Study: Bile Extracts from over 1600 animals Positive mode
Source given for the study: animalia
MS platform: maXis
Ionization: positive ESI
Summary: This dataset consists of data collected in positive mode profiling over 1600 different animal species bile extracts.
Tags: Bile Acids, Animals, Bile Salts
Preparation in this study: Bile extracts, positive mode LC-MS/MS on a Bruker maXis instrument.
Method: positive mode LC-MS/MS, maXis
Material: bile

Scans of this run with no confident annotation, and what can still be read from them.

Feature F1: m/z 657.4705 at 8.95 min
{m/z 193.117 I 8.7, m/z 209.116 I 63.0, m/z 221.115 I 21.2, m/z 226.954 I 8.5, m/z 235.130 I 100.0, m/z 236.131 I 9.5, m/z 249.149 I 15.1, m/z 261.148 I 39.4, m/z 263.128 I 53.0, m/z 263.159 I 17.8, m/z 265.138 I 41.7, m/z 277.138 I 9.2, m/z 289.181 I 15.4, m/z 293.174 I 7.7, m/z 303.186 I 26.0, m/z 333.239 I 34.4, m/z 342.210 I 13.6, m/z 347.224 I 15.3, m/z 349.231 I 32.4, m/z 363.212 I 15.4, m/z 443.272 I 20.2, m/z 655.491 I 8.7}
Likely formula C38H66O7 ([M+Na]+, ion C38H66NaO7+). A better scan would help confirm this. Confidence 0.82.
Fragment ions: 221.115: C11H18NaO3+ | 235.130: C12H20NaO3+ | 249.149: C15H21O3+ | 263.128: C15H19O4+ | 263.159: C14H24NaO3+ | 277.138: C14H22NaO4+ | 289.181: C18H25O3+ | 347.224: C21H31O4+ | 363.212: C19H32NaO5+ | 443.272: C25H40NaO5+

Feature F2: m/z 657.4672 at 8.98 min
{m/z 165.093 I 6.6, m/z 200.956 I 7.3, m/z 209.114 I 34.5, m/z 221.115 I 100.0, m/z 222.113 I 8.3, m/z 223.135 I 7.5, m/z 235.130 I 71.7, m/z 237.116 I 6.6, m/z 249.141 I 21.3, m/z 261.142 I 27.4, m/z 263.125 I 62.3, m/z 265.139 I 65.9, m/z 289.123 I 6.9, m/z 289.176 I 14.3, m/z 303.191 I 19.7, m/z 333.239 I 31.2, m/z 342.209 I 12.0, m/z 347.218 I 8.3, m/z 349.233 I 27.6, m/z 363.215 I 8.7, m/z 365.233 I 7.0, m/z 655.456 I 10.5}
Likely formula C38H66O7 ([M+Na]+, ion C38H66NaO7+). A better scan would help confirm this. Confidence 0.84.
Fragment ions: 209.114: C10H18NaO3+ | 235.130: C12H20NaO3+ | 263.125: C13H20NaO4+ | 265.139: C13H22NaO4+ | 289.176: C16H26NaO3+ | 303.191: C17H28NaO3+ | 333.239: C19H34NaO3+ | 349.233: C19H34NaO4+ | 365.233: C21H33O5+

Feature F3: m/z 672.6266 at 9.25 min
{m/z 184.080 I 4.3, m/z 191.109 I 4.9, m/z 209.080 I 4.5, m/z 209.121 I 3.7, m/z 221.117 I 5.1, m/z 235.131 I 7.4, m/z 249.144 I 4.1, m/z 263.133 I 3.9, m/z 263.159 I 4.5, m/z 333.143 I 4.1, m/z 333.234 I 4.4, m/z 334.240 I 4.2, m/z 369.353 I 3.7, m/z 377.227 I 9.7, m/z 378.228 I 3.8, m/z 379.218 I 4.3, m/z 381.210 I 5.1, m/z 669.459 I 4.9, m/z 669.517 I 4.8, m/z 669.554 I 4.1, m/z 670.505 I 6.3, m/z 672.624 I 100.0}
Ion formula C42H83NNaO3+; adduct and structure open. Another ion of the same compound would help confirm this.
